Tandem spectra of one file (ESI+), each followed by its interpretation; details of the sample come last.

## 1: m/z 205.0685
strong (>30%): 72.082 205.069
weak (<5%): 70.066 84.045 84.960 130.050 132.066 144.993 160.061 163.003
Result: Best ion formula, uncertain: C6H14NaO6+. Another ion of the same compound would help confirm this. Eluted at 0.9 min.

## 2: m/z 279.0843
strong (>30%): 149.023 279.084 [C9H20KO7+ precursor]
medium (5-30%): 57.071 [C4H9+] 67.055 [C5H7+] 81.071 [C6H9+] 95.086 [C7H11+]
weak (<5%): 79.055 [C6H7+] 83.086 [C6H11+] 93.070 [C7H9+] 109.102 [C8H13+] 121.102 [C9H13+] 123.117 137.133 137.862 191.143 203.861 251.069
Result: Best ion formula, uncertain: C9H20KO7+. Another ion of the same compound would help confirm this. Eluted at 1.6 min.

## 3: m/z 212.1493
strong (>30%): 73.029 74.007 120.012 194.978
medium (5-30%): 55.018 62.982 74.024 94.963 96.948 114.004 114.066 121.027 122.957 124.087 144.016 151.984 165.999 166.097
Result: Small ions: 124.087 C6H10N3+, 114.066 C4H8N3O+. Eluted at 1.2 min.

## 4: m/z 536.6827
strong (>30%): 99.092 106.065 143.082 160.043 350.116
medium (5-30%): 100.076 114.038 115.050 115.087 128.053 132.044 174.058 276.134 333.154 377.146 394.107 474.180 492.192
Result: Small ions: 115.087 C5H11N2O+, 115.050 C4H7N2O2+, 106.065 C7H8N+, 100.076 C5H10NO+, 99.092 C5H11N2+. Eluted at 5.6 min.

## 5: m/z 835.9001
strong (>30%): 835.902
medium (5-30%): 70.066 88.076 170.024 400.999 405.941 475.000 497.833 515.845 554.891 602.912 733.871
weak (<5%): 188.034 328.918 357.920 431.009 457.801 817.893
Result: Losses from the precursor: H2O to 817.893. Small ions: 88.076 C4H10NO+, 70.066 C4H8N+. Often a marker: 70.066 (proline immonium); isomers are possible. Eluted at 4.7 min.

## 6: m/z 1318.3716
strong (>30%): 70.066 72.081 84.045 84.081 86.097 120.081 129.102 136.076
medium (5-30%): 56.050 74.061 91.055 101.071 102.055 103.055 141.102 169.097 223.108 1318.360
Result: Small ions: 136.076 C8H10NO+, 129.102 C6H13N2O+, 120.081 C8H10N+, 103.055 C8H7+, 102.055 C4H8NO2+, 101.071 C4H9N2O+, 91.055 C7H7+, 86.097 C5H12N+, 84.081 C5H10N+, 84.045 C4H6NO+, 74.061 C3H8NO+, 72.081 C4H10N+, 70.066 C4H8N+. Often a marker: 136.076 (tyrosine immonium), 120.081 (phenylalanine immonium), 91.055 (benzyl or tropylium); isomers are possible. Eluted at 8.0 min.

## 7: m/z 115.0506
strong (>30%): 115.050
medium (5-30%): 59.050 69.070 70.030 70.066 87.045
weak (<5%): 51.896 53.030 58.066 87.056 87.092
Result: Best ion formula, uncertain: C4H7N2O2+. May be an in-source fragment. Eluted at 6.0 min.

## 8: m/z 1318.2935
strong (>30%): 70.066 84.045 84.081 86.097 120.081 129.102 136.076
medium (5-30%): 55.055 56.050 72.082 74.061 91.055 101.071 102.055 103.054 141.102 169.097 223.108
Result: Small ions: 141.102 C7H13N2O+, 136.076 C8H10NO+, 129.102 C6H13N2O+, 120.081 C8H10N+, 103.054 C8H7+, 102.055 C4H8NO2+, 101.071 C4H9N2O+, 91.055 C7H7+, 86.097 C5H12N+, 84.081 C5H10N+, 84.045 C4H6NO+, 74.061 C3H8NO+, 72.082 C4H10N+, 70.066 C4H8N+. Often a marker: 136.076 (tyrosine immonium), 120.081 (phenylalanine immonium), 91.055 (benzyl or tropylium); isomers are possible. Eluted at 8.0 min.

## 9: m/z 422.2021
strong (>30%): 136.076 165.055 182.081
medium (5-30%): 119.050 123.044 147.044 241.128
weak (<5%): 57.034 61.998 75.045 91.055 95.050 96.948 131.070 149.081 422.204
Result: Small ions: 136.076 C8H10NO+, 123.044 C7H7O2+. Often a marker: 136.076 (tyrosine immonium); isomers are possible. Eluted at 1.5 min.

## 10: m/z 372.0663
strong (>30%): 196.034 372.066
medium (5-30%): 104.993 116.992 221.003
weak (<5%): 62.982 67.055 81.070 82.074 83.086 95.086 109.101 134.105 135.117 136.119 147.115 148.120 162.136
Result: Losses from the precursor: C6H8O6 to 196.034. Small ions: 95.086 C7H11+, 83.086 C6H11+, 81.070 C6H9+. Tentative formulas, best first: C15H19NO6PS+ (score 0.28, explains 58%). Eluted at 4.6 min.

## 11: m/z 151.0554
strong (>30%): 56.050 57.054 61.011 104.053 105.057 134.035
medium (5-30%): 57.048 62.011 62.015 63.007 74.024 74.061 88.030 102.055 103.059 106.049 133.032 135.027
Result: Small ions: 102.055 C4H8NO2+, 74.024 C2H4NO2+. Eluted at 1.3 min.

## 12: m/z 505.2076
strong (>30%): 146.060 [C9H8NO+] 188.071 [C11H10NO2+] 205.097 [C11H13N2O2+]
medium (5-30%): 118.065 [C8H8N+] 144.081 [C10H10N+] 159.092 [C10H11N2+]
weak (<5%): 99.044 130.065 132.081 [C9H10N+] 142.065 143.073 170.060 301.060 301.118 505.210 [C27H29N4O6+ precursor]
Result: C27H29N4O6+; most likely C27H28N4O6 as [M+H]+. No structure assigned. Eluted at 4.9 min.
Candidates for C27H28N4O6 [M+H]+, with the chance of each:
O=C(CCCC(=O)NC(Cc1c[nH]c2ccccc12)C(=O)O)NC(Cc1c[nH]c2ccccc12)C(=O)O (in silico) 0.13
bis[(2S)-2-amino-3-(1H-indol-3-yl)propanoyl] pentanedioate, NC(Cc1c[nH]c2ccccc12)C(=O)OC(=O)CCCC(=O)OC(=O)C(N)Cc1c[nH]c2ccccc12 0.06
other 0.81

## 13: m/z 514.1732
strong (>30%): 165.063 [C6H10N2NaO2+] 514.173 [C22H29N5NaO6S+ precursor]
medium (5-30%): 182.090 294.121 [C12H16N5O4+] 355.137 372.099 [C13H18N5O6S+]
weak (<5%): 106.066 128.053 139.084 143.082 182.025 250.131 270.122 [C13H17N3NaO2+] 298.115 311.146 327.142 398.077 492.193
Result: C22H29N5NaO6S+; most likely C22H29N5O6S as [M+Na]+. No structure assigned. Eluted at 5.5 min.
Candidates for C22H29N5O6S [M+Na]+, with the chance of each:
CCN1CCN(C(=O)NC(C(=O)NCC2NC(C(=O)O)C(C)(C)S2)c2ccccc2)C(=O)C1=O 0.39
other 0.61

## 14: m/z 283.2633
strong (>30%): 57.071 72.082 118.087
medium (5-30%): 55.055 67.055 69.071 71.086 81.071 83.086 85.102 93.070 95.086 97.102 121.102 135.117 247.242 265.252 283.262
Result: Ion formula C18H35O2+; adduct and structure open. Eluted at 1.1 min.

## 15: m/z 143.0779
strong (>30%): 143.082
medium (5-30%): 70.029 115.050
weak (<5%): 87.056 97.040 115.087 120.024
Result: Unassigned. Eluted at 6.0 min.

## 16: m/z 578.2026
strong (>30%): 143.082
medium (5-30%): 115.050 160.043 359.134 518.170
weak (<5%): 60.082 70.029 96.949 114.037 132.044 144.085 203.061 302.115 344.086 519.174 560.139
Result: Small ions: 143.082 C6H11N2O2+, 115.050 C4H7N2O2+. Eluted at 6.0 min.

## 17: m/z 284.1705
strong (>30%): 72.082 118.087
medium (5-30%): 55.055 [C4H7+] 57.071 [C4H9+] 69.071 [C5H9+]
weak (<5%): 58.074 71.086 [C5H11+] 81.071 83.086 85.102 86.097 88.076 95.086 97.102 162.022 172.079 248.245 266.256
Result: Best ion formula, uncertain: C11H26NO7+. This spectrum alone may not be enough to confirm it. Eluted at 1.2 min.

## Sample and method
Organism: Homo sapiens
Study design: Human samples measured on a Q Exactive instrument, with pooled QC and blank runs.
Sample: method: Q Exactive
Study: data grenoble-08-06-2020-blabla
Keywords: chu
